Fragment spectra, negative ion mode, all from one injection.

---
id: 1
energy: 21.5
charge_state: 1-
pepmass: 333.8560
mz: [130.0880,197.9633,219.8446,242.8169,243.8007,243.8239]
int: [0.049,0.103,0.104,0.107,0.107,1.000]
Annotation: Likely inorganic or metal-containing ion. A better scan would help confirm this. Confidence 0.78. Retention 30.1 min.

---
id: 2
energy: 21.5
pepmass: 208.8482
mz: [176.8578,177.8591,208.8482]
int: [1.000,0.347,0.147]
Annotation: Likely inorganic or metal-containing ion. Confidence 0.80. Retention 30.2 min.

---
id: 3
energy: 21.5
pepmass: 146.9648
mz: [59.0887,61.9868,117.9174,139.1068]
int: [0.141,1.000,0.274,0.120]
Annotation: Likely inorganic or metal-containing ion. Confidence 0.65. Retention 30.2 min.

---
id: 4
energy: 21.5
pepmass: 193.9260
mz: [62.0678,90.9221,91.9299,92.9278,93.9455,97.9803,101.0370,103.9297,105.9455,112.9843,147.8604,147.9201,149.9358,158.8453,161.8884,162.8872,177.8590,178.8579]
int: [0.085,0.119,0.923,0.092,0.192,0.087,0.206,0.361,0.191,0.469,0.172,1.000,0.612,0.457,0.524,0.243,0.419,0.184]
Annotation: Likely inorganic or metal-containing ion. Confidence 0.80. The spectrum may be mixed. Retention 30.2 min.

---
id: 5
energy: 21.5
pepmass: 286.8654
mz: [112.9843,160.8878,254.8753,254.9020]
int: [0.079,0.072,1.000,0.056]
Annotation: Likely inorganic or metal-containing ion. A better scan would help confirm this. Confidence 0.78. Retention 30.2 min.

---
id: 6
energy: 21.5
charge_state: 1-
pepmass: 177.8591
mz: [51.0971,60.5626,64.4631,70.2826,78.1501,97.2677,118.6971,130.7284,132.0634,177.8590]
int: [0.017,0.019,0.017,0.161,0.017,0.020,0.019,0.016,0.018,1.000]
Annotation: Likely inorganic or metal-containing ion. A better scan would help confirm this. Confidence 0.78. Retention 30.2 min.

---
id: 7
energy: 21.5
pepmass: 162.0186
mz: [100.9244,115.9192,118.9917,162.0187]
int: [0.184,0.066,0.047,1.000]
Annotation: Likely inorganic or metal-containing ion. Confidence 0.80. Retention 30.2 min.

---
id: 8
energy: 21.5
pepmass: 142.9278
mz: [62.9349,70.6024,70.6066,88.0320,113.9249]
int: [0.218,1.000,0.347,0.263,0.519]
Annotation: Likely inorganic or metal-containing ion. A better scan would help confirm this. Confidence 0.78. The spectrum may be mixed. Retention 30.2 min.

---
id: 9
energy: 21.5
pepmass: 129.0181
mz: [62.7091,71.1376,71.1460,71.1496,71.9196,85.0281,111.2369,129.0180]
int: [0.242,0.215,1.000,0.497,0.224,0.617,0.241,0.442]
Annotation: Likely inorganic or metal-containing ion. A better scan would help confirm this. Confidence 0.78. The spectrum may be mixed. Retention 30.2 min.

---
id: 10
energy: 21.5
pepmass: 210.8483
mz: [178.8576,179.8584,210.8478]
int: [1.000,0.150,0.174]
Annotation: Likely inorganic or metal-containing ion. Confidence 0.80. Retention 30.2 min.

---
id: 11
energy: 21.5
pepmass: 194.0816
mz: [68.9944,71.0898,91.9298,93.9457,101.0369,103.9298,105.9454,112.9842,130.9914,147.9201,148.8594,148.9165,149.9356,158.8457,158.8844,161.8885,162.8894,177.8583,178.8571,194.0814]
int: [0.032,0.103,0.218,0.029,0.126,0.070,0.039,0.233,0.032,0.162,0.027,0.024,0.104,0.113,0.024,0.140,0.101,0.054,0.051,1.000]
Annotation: Likely inorganic or metal-containing ion. A better scan would help confirm this. Confidence 0.78. The spectrum may be mixed. Retention 30.2 min.

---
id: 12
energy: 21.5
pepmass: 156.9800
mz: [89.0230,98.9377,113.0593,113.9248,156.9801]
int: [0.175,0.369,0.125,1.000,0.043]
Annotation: Likely inorganic or metal-containing ion. Confidence 0.80. Retention 30.3 min.

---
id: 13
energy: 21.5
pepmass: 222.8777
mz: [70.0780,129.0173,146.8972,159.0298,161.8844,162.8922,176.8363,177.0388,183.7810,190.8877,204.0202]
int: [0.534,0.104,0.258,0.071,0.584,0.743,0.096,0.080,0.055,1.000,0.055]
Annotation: Likely inorganic or metal-containing ion. Confidence 0.80. Retention 30.3 min.

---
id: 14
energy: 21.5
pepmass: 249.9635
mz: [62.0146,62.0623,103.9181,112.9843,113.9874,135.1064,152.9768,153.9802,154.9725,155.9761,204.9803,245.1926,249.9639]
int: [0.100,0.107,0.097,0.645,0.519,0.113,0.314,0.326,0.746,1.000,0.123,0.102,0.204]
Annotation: Likely inorganic or metal-containing ion. Confidence 0.80. Retention 30.3 min.

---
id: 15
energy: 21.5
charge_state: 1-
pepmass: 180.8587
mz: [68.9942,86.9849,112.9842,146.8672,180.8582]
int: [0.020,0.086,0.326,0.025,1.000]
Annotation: Likely inorganic or metal-containing ion. Confidence 0.80. The spectrum may be mixed. Retention 30.3 min.

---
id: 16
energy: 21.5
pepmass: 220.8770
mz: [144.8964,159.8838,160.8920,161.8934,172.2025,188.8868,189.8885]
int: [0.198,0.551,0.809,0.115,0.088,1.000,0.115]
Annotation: Likely inorganic or metal-containing ion. Confidence 0.80. Retention 30.3 min.

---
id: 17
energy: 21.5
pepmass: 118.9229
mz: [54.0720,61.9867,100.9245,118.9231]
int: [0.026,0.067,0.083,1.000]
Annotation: Likely inorganic or metal-containing ion. A better scan would help confirm this. Confidence 0.78. The spectrum may be mixed. Retention 30.3 min.

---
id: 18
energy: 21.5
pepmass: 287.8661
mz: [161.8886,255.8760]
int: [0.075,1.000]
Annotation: Likely inorganic or metal-containing ion. A better scan would help confirm this. Confidence 0.78. Retention 30.3 min.

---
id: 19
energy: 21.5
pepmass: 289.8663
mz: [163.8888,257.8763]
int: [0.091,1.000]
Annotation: Likely inorganic or metal-containing ion. A better scan would help confirm this. Confidence 0.78. Retention 30.3 min.

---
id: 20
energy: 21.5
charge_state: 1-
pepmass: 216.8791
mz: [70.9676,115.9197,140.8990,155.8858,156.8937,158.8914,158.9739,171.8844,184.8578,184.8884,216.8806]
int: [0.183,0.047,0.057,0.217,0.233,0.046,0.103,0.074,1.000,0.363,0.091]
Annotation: Likely inorganic or metal-containing ion. Confidence 0.80. The spectrum may be mixed. Retention 30.3 min.

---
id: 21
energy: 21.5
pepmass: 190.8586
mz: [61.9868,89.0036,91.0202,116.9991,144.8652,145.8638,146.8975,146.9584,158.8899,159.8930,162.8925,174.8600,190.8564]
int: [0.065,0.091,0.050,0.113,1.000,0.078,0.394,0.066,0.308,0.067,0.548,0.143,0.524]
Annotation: Likely inorganic or metal-containing ion. Confidence 0.80. The spectrum may be mixed. Retention 30.4 min.

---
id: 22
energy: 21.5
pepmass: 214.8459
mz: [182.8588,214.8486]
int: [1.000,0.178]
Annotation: Likely inorganic or metal-containing ion. A better scan would help confirm this. Confidence 0.78. The spectrum may be mixed. Retention 30.4 min.

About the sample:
Organism or sample type: Solanum lycopersicum
Mass spectrometer: Thermo Q Exactive Plus Orbitrap
Treatment: hypoxia (48 h waterlogging)
Material: roots
Extract: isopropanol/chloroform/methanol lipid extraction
Method: C30 reversed phase, negative mode
Strain: Moneymaker
This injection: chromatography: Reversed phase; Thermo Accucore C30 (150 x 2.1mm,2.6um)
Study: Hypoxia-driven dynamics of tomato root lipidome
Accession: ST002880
